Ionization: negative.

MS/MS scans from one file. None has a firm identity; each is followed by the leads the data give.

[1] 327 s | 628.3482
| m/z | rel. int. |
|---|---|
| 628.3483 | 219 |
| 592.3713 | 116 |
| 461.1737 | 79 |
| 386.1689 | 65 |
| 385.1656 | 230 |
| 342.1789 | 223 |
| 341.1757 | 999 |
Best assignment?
Ion C30H51ClN5O7-, likely [M+Cl]- of C30H51N5O7; structure open. This ion alone may not settle the call. Estimated probability 0.80.
Assigned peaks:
- m/z 385.1656 C17H26ClN4O4-
- m/z 592.3713 C30H50N5O7-
- m/z 628.3483 precursor

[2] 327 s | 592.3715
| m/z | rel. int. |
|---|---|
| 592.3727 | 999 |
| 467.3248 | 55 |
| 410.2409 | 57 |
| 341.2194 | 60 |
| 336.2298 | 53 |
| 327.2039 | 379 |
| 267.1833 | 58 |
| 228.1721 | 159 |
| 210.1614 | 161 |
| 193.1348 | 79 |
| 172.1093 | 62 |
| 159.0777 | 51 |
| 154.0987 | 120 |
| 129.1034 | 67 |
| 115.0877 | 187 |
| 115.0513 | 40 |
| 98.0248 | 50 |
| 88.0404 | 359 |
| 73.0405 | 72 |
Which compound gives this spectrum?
Ion C30H50N5O7-, likely [M-H]- of C30H51N5O7; structure open. Estimated probability 0.87.
Assigned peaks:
- m/z 73.0405 C2H5N2O-
- m/z 88.0404 C3H6NO2-
- m/z 98.0248 C4H4NO2-
- m/z 115.0513 C4H7N2O2-
- m/z 115.0877 C5H11N2O-
- m/z 129.1034 C6H13N2O-
- m/z 154.0987 C7H12N3O-
- m/z 159.0777 C6H11N2O3-
- m/z 172.1093 C7H14N3O2-
- m/z 193.1348 C11H17N2O-
- m/z 210.1614 C11H20N3O-
- m/z 228.1721 C11H22N3O2-
- m/z 267.1833 C13H23N4O2-
- m/z 327.2039 C15H27N4O4-
- m/z 336.2298 C18H30N3O3-
- m/z 341.2194 C16H29N4O4-
- m/z 410.2409 C19H32N5O5-
- m/z 467.3248 C24H43N4O5-
- m/z 592.3727 precursor

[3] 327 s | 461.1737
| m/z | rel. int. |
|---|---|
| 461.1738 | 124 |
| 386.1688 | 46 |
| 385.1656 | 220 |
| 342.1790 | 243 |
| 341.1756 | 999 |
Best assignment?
Ion C25H30ClO6-, likely [M-H]- of C25H31ClO6; structure open. This scan alone may not settle the call. Estimated probability 0.84.
Assigned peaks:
- m/z 341.1756 C21H25O4-
- m/z 385.1656 C22H25O6-
- m/z 461.1738 precursor
